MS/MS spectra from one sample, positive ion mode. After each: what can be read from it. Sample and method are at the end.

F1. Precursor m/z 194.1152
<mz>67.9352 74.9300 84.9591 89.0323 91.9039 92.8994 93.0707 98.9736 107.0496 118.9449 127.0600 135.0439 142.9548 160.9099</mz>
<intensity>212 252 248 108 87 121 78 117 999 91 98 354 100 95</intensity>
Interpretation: No annotation. Retention 7.2 min.

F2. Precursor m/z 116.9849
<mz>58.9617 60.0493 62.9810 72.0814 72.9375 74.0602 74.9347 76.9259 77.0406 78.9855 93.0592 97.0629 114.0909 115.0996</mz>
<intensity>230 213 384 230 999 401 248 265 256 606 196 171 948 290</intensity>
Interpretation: No confident match or formula. Retention 7.2 min.

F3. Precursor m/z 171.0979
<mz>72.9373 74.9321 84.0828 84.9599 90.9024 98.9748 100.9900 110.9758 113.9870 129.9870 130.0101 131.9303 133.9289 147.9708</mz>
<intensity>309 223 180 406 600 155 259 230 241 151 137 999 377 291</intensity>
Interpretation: No confident match or formula. Retention 7.3 min.

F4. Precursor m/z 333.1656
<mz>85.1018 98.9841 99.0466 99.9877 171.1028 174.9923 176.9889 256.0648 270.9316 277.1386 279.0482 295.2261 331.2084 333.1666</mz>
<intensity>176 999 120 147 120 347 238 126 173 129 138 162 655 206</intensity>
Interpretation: Not annotated. Retention 7.3 min.

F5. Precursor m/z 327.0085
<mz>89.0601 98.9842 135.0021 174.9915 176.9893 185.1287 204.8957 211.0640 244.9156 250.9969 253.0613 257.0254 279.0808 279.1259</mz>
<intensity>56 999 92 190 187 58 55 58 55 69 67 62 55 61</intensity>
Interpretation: Ion C9H19Cl3O4P+, likely [M+H]+ of C9H18Cl3O4P; structure open. Retention 7.4 min.

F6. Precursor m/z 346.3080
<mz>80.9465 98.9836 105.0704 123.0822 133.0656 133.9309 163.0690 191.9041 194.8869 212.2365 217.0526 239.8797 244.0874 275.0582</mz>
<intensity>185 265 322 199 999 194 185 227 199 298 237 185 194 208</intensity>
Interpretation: Unknown. Retention 7.4 min.

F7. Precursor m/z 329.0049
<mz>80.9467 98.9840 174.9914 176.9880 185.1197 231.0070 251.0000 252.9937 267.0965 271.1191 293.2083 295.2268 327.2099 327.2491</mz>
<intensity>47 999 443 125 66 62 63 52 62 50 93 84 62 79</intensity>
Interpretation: Ion formula probably C9H19Cl3O4P+. What was isolated is the M+2 isotope of that ion. Estimated probability 0.71. Retention 7.4 min.

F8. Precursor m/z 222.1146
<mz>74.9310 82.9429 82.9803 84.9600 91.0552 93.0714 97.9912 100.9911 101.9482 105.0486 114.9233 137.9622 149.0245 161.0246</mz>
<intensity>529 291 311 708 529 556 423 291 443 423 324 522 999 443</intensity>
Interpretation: Neutral losses: C5H7NO3 to 93.0714. Retention 7.4 min.

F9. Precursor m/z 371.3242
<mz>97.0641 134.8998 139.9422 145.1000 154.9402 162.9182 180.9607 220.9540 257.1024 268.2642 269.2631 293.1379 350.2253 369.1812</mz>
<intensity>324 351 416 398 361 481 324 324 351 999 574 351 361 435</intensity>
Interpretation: Ion formula probably C21H43N2O3+. This scan alone may not settle the call. Much of the strong signal is not assigned to this ion. Retention 7.4 min.

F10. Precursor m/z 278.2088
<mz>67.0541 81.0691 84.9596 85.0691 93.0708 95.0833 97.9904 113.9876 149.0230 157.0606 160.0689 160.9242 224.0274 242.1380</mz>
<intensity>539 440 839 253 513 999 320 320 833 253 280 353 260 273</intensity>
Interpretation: No annotation. Retention 7.4 min.

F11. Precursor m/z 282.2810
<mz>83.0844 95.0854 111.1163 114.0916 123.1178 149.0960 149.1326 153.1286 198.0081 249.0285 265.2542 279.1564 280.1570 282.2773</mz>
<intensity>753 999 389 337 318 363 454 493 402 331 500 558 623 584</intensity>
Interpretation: Neutral losses: NH3 to 265.2542. Retention 7.5 min.

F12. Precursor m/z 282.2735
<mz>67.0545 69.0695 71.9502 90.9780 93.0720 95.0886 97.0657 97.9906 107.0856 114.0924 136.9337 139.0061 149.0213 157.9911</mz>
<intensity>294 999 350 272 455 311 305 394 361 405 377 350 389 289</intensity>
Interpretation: Unassigned. Retention 7.6 min.

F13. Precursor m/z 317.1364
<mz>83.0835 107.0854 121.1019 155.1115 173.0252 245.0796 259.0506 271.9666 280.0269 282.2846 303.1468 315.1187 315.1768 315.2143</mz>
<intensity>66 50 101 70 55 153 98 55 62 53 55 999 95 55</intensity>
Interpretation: No confident match or formula. Retention 7.6 min.

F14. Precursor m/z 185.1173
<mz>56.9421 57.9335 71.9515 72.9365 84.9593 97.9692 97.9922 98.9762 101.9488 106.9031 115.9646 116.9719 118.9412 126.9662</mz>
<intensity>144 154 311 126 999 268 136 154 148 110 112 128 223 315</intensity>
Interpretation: Ion formula probably C10H17O3+. Much of the strong signal is not assigned to this ion. Retention 7.6 min.

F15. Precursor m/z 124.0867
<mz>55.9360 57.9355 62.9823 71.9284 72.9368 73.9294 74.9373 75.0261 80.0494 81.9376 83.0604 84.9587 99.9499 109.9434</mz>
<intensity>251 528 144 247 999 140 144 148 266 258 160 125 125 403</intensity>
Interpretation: Ion formula probably C6H10N3+. Much of the strong signal is not assigned to this ion. Retention 7.6 min.

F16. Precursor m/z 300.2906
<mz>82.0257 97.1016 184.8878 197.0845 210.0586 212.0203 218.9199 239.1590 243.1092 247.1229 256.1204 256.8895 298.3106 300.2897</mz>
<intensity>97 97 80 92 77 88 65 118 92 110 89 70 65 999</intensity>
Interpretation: Ion formula probably C18H38NO2+. Retention 7.6 min.

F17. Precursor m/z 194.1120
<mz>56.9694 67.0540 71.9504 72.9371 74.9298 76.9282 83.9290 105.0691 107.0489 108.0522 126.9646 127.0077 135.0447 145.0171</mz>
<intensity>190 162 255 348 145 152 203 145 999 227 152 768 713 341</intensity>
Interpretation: Unknown. Retention 7.7 min.

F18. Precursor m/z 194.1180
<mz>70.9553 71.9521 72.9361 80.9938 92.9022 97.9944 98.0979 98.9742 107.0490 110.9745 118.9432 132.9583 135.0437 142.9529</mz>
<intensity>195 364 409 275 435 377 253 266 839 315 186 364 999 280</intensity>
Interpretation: Ion C11H16NO2+, likely [M+H]+ of C11H15NO2; structure open. Much of the strong signal is not assigned to this ion. Retention 7.7 min.

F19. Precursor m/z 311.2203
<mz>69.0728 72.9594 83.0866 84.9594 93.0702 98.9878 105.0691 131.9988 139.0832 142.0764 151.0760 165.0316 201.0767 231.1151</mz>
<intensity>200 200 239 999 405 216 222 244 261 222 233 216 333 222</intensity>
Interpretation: Ion formula probably C18H31O4+. This spectrum alone may not be enough to confirm it. Much of the strong signal is not assigned to this ion. Retention 7.8 min.

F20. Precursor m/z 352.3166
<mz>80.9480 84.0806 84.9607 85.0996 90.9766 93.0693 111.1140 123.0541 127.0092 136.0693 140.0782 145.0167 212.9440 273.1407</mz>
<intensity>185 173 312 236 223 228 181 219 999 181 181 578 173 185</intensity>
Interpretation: Not annotated. Retention 7.9 min.

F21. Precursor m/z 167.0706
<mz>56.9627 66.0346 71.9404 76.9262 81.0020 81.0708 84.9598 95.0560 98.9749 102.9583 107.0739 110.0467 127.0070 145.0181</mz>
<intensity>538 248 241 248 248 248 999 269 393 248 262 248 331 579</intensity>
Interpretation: Ion formula probably C9H11O3+. Much of the strong signal is not assigned to this ion. Retention 7.9 min.

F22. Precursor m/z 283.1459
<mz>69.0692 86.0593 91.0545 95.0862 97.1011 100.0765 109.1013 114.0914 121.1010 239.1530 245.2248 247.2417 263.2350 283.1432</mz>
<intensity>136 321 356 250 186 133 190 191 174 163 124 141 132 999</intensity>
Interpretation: Candidate ion formulas, none certain: C17H19N2O2+ (score 0.09, explains 74%). Retention 8.3 min.

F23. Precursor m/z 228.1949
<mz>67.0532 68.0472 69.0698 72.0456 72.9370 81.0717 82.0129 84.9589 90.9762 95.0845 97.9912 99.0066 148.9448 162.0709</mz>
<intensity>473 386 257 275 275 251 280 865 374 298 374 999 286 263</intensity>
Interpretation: Ion formula probably C13H26NO2+. Much of the strong signal is not assigned to this ion. Retention 8.4 min.

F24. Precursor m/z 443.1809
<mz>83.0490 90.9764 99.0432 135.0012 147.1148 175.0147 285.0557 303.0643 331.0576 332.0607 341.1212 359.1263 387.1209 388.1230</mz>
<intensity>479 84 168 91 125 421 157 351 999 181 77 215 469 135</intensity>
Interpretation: No annotation. Retention 8.5 min.

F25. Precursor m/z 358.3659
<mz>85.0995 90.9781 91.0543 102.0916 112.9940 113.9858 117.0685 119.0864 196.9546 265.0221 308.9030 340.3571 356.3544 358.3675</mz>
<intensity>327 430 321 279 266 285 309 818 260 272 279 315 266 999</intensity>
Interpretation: No confident match or formula. Retention 8.5 min.

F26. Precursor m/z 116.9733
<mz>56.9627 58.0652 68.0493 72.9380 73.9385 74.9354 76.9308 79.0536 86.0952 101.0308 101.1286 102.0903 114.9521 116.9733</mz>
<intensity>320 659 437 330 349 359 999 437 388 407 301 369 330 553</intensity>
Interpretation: No annotation. Retention 8.6 min.

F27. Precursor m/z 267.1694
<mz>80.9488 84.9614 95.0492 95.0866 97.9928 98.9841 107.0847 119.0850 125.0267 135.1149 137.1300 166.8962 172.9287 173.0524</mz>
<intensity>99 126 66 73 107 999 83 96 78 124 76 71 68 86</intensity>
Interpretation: Not annotated. Retention 8.6 min.

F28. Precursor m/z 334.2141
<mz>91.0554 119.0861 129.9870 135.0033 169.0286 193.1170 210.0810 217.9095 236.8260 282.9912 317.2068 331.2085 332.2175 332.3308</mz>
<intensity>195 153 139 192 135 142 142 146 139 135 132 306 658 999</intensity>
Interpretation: No confident match or formula. Retention 8.6 min.

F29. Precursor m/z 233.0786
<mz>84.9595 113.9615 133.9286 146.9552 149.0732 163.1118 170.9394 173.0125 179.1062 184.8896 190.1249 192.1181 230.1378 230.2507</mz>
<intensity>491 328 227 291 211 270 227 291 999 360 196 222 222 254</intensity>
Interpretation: Not annotated. Retention 8.7 min.

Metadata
Run type: blank
Title: 20200311 Pseudomonas psychrophila sp JB418 MS2
